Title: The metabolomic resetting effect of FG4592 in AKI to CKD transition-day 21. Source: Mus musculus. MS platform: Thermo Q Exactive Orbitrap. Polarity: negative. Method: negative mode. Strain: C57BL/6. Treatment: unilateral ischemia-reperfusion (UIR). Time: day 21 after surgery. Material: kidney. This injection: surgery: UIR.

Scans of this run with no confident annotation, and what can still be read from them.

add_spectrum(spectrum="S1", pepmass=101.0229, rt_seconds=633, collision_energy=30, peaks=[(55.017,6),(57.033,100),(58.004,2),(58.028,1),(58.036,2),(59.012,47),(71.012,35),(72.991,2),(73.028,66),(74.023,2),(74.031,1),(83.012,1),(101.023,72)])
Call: Mass differences fit CO to 73.028, CH2O to 71.012, C2H2O to 59.012, CO2 to 57.033. Low-mass fragments fit 73.028 C3H5O2-, 71.012 C3H3O2-, 59.012 C2H3O2-, 57.033 C3H5O-, 55.017 C3H3O-.

add_spectrum(spectrum="S2", pepmass=164.0705, charge="1-", rt_seconds=639, collision_energy=30, peaks=[(57.033,2),(59.012,7,"C2H3O2-"),(71.012,2),(72.007,34,"C2H2NO2- (C7H8 lost)"),(72.991,1),(75.007,28),(85.028,4,"C4H5O2- (C5H5N lost)"),(87.007,1),(89.023,3),(93.033,1),(96.967,3),(101.023,4),(118.991,1),(119.049,7,"C8H7O- (CH3NO lost)"),(120.044,8,"C7H6NO- (C2H4O lost)"),(121.028,14,"C7H5O2- (C2H5N lost)"),(121.064,4,"C8H9O- (HNCO lost)"),(122.034,1),(129.018,7),(135.043,1),(136.039,2),(136.931,3),(136.998,7),(147.044,100,"C9H7O2- (NH3 lost)"),(148.048,6),(164.070,90,"precursor")])
Call: Tentatively Phenylalanine, NC(Cc1ccccc1)C(=O)O (C9H11NO2, [M-H]-).
Candidates for C9H11NO2 [M-H]-, with the chance of each: Phenylalanine, NC(Cc1ccccc1)C(=O)O: 53%; not listed: 47%

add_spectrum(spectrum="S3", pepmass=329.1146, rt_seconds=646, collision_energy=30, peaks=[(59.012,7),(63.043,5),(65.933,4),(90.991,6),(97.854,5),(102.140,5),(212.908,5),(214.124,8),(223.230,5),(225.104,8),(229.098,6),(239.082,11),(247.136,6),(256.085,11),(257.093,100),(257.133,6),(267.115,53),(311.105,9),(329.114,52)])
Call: Low-mass fragments fit 59.012 C2H3O2-. Ranked ion formulas (unconfirmed): C14H21N2O5S- (73% of fragment height).

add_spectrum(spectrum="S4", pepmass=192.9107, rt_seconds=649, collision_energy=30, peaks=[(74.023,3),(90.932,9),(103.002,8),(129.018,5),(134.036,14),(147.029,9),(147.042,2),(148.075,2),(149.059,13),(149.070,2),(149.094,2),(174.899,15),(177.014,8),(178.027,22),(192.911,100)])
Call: Mass differences fit H2O to 174.899. The spectrum may be mixed.

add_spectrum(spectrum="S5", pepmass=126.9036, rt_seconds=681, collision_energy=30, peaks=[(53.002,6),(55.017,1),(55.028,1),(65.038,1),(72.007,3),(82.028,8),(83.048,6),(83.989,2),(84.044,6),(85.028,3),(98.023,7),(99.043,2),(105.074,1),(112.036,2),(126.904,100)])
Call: Unknown. The spectrum may be mixed.

add_spectrum(spectrum="S6", pepmass=158.0810, charge="1-", rt_seconds=685, collision_energy=30, peaks=[(54.989,1),(59.012,6,"C2H3O2- (C5H9NO lost)"),(71.012,3,"C3H3O2- (C4H9NO lost)"),(73.028,2,"C3H5O2- (C4H7NO lost)"),(74.023,16,"C2H4NO2- (C5H8O lost)"),(85.003,1),(96.030,1),(97.064,9,"C6H9O- (CH3NO2 lost)"),(102.987,12),(113.023,2,"C5H5O3- (C2H7N lost)"),(113.059,4,"C6H9O2- (CH3NO lost)"),(113.096,4),(114.054,8,"C5H8NO2- (C2H4O lost)"),(114.091,20,"C6H12NO- (CO2 lost)"),(116.070,9,"C5H10NO2- (C2H2O lost)"),(125.928,12),(129.018,4),(130.086,2,"C6H12NO2- (CO lost)"),(130.982,38),(158.081,100,"precursor")])
Call: Tentative composition C7H12NO3-.

add_spectrum(spectrum="S7", pepmass=135.0298, rt_seconds=686, collision_energy=30, peaks=[(92.024,36,"C4H2N3- (HNCO lost)"),(99.924,5),(107.035,2,"C4H3N4- (CO lost)"),(135.030,100,"precursor")])
Call: Composition C5H3N4O-; not identified further. This scan alone may not settle the call. The spectrum may be mixed.

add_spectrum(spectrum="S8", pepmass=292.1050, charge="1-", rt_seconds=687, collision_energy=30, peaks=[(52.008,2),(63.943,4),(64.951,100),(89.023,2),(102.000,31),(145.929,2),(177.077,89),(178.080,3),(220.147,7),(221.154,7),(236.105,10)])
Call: Ranked ion formulas (unconfirmed): C12H22NO3S2- (73% of fragment height).

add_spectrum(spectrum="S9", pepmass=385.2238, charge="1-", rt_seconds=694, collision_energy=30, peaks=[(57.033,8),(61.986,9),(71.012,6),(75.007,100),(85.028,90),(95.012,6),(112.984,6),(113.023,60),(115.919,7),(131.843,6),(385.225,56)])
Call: Low-mass fragments fit 113.023 C5H5O3-, 75.007 C2H3O3-, 71.012 C3H3O2-, 57.033 C3H5O-. Commonly read as 113.023 (hexuronic acid or hexose fragment), though other structures fit. Ranked ion formulas (unconfirmed): C21H29N4O3- (83% of fragment height); C20H33O7- (77% of fragment height).

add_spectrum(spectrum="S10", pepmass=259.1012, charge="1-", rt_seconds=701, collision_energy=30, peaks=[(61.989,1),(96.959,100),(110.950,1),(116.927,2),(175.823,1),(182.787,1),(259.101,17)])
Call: Ranked ion formulas (unconfirmed): C12H19O4S- (64% of fragment height).

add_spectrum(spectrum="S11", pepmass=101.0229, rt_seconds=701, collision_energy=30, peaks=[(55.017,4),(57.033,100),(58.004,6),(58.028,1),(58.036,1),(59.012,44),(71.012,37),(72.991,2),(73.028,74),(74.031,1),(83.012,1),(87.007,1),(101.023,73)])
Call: Mass differences fit CO to 73.028, CH2O to 71.012, C2H2O to 59.012, CO2 to 57.033. Low-mass fragments fit 73.028 C3H5O2-, 71.012 C3H3O2-, 59.012 C2H3O2-, 57.033 C3H5O-.

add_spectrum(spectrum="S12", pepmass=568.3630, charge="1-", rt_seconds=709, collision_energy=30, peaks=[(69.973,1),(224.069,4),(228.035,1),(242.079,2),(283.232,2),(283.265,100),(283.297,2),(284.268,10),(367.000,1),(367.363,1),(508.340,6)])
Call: Composition C27H55NO9P-; not identified further.

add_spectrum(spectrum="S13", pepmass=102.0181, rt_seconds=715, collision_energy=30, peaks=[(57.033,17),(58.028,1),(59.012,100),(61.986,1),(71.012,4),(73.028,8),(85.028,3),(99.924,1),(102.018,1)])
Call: Mass differences fit HNCO to 59.012. Low-mass fragments fit 59.012 C2H3O2-.

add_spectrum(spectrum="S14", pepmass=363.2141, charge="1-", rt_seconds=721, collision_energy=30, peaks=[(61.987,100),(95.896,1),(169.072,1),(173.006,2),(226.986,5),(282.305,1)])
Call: Ranked ion formulas (unconfirmed): C16H31N2O7- (74% of fragment height).

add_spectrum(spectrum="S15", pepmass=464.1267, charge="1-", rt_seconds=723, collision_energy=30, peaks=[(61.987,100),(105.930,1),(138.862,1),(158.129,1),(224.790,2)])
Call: Ranked ion formulas (unconfirmed): C24H22N3O5S- (76% of fragment height).

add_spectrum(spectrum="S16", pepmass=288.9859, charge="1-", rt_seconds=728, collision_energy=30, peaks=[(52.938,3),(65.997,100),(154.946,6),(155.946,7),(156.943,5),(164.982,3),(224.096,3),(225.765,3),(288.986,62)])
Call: Ranked ion formulas (unconfirmed): C10H10ClN2O2S2- (69% of fragment height).
